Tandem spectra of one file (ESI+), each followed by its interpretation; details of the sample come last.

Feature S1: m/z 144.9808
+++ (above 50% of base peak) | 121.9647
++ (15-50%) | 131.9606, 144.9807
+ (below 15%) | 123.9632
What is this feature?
Reads as inorganic or metal-containing ion. RT 14.0 min.

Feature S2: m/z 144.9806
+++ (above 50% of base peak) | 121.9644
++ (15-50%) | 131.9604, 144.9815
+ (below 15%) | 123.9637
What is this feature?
Reads as inorganic or metal-containing ion. A better scan would help confirm this. RT 14.0 min.

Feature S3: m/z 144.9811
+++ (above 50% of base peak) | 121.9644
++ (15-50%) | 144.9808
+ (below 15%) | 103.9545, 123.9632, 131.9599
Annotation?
Reads as inorganic or metal-containing ion. RT 14.1 min.

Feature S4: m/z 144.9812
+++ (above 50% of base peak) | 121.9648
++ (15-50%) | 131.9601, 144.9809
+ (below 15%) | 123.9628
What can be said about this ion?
Reads as inorganic or metal-containing ion. RT 14.1 min.

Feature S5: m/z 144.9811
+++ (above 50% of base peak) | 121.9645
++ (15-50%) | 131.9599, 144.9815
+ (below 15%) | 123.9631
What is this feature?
Reads as inorganic or metal-containing ion. RT 14.1 min.

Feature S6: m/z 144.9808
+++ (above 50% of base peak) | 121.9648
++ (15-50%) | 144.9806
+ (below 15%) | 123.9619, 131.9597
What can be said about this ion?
Reads as inorganic or metal-containing ion. A better scan would help confirm this. RT 14.1 min.

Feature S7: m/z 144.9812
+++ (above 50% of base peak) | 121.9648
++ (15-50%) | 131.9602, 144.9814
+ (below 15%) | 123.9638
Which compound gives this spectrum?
Reads as inorganic or metal-containing ion. RT 14.1 min.

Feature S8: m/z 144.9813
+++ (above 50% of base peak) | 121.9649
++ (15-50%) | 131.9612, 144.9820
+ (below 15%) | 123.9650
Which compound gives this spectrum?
Reads as inorganic or metal-containing ion. RT 14.1 min.

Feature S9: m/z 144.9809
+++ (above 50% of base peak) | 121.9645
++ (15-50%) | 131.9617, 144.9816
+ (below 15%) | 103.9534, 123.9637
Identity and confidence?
Reads as inorganic or metal-containing ion. RT 14.1 min.

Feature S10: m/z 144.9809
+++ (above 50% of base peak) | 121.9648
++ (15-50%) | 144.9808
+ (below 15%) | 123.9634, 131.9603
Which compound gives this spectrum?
Reads as inorganic or metal-containing ion. RT 14.2 min.

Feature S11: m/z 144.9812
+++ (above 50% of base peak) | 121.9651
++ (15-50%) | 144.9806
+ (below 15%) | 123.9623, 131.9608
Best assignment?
Reads as inorganic or metal-containing ion. RT 14.2 min.

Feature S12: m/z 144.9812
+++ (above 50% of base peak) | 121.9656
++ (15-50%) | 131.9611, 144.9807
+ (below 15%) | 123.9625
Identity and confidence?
Reads as inorganic or metal-containing ion. RT 14.2 min.

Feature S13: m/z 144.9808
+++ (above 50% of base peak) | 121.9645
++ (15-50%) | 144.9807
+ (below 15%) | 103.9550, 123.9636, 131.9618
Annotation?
Reads as inorganic or metal-containing ion. RT 14.2 min.

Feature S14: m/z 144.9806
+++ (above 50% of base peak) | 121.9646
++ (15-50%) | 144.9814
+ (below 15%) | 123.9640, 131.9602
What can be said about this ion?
Reads as inorganic or metal-containing ion. A better scan would help confirm this. RT 14.2 min.

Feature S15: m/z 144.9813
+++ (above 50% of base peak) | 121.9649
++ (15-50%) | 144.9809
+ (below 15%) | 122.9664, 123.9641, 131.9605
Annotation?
Reads as inorganic or metal-containing ion. RT 14.2 min.

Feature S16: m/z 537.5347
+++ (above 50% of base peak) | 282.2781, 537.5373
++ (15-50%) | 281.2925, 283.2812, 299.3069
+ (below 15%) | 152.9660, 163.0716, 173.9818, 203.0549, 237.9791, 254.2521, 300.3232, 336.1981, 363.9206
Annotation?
Tentatively N-[2-(hexadecanoylamino)ethyl]hexadecanamide, CCCCCCCCCCCCCCCC(=O)NCCNC(=O)CCCCCCCCCCCCCCC or a related isomer (C34H68N2O2, [M+H]+). Likely class: Fatty Acyls. A better scan would help confirm this. RT 14.2 min.
Possible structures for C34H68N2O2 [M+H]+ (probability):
  N-[2-(hexadecanoylamino)ethyl]hexadecanamide, CCCCCCCCCCCCCCCC(=O)NCCNC(=O)CCCCCCCCCCCCCCC, p=59%
  something else, p=41%
Peaks:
  m/z 537.5373 C34H69N2O2+ precursor
  m/z 299.3069 C18H39N2O+
  m/z 282.2781 C18H36NO+
  m/z 281.2925 C18H37N2+

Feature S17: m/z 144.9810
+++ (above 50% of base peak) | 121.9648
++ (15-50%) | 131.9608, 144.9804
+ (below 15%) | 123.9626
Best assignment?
Reads as inorganic or metal-containing ion. RT 14.2 min.

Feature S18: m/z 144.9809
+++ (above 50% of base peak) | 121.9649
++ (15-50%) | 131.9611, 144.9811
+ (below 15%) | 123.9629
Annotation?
Reads as inorganic or metal-containing ion. RT 14.3 min.

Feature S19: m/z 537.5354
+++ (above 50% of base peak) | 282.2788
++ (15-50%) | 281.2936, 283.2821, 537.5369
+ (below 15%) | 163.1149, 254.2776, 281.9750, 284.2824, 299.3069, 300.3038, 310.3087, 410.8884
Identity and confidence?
Tentatively N-[2-(hexadecanoylamino)ethyl]hexadecanamide, CCCCCCCCCCCCCCCC(=O)NCCNC(=O)CCCCCCCCCCCCCCC or a related isomer (C34H68N2O2, [M+H]+). Likely class: Fatty Acyls. RT 14.3 min.
Possible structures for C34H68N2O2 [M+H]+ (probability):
  N-[2-(hexadecanoylamino)ethyl]hexadecanamide, CCCCCCCCCCCCCCCC(=O)NCCNC(=O)CCCCCCCCCCCCCCC, p=66%
  something else, p=34%
Peaks:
  m/z 537.5369 C34H69N2O2+ precursor
  m/z 299.3069 C18H39N2O+
  m/z 282.2788 C18H36NO+
  m/z 281.2936 C18H37N2+

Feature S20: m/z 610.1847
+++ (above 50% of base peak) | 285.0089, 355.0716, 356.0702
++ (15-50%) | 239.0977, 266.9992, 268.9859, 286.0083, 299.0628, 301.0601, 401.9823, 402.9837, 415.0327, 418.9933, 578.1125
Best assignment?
Reads as siloxane background ion. A better scan would help confirm this. RT 14.3 min.

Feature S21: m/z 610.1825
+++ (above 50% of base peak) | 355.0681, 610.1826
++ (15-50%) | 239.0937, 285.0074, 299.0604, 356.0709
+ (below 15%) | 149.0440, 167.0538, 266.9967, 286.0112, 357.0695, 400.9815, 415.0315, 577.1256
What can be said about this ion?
Reads as siloxane background ion. RT 14.3 min.

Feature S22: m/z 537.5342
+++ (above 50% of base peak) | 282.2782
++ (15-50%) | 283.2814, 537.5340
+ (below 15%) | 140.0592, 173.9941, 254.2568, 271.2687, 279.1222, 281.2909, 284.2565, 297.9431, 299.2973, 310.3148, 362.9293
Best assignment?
Tentatively N-[2-(hexadecanoylamino)ethyl]hexadecanamide, CCCCCCCCCCCCCCCC(=O)NCCNC(=O)CCCCCCCCCCCCCCC or a related isomer (C34H68N2O2, [M+H]+). Likely class: Fatty Acyls. A better scan would help confirm this. RT 14.3 min.
Possible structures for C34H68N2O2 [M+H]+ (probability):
  N-[2-(hexadecanoylamino)ethyl]hexadecanamide, CCCCCCCCCCCCCCCC(=O)NCCNC(=O)CCCCCCCCCCCCCCC, p=59%
  something else, p=41%
Peaks:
  m/z 537.5340 C34H69N2O2+ precursor
  m/z 282.2782 C18H36NO+

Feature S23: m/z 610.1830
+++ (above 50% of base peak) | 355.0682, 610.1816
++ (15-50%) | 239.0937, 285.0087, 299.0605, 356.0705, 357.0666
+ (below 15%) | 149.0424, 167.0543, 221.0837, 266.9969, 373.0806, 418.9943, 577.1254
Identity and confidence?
Reads as siloxane background ion. RT 14.3 min.

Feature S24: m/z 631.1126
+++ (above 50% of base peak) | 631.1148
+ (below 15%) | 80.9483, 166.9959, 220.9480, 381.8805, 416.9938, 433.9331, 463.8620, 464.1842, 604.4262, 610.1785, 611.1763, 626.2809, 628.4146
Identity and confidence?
No annotation. RT 14.4 min.

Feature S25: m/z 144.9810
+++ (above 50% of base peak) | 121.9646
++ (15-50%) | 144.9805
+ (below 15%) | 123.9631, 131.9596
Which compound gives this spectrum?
Reads as inorganic or metal-containing ion. RT 14.4 min.

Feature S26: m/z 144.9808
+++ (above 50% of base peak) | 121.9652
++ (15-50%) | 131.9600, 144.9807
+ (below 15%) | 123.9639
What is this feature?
Reads as inorganic or metal-containing ion. RT 14.4 min.

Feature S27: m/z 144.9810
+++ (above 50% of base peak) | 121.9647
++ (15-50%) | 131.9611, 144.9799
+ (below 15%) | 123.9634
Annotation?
Reads as inorganic or metal-containing ion. RT 14.4 min.

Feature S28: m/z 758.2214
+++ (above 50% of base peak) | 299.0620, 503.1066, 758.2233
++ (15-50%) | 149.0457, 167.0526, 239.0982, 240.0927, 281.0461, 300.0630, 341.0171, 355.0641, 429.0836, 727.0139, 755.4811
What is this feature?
Reads as siloxane background ion. A better scan would help confirm this. RT 14.5 min.

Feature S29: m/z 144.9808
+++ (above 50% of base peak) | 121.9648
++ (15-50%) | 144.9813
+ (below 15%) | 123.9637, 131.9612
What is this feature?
Reads as inorganic or metal-containing ion. A better scan would help confirm this. RT 14.5 min.

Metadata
Source: Citrus sinensis
MS platform: maXis 4G
Material: leaf
Strain: Valencia orange
Extract: ethanol
Dataset: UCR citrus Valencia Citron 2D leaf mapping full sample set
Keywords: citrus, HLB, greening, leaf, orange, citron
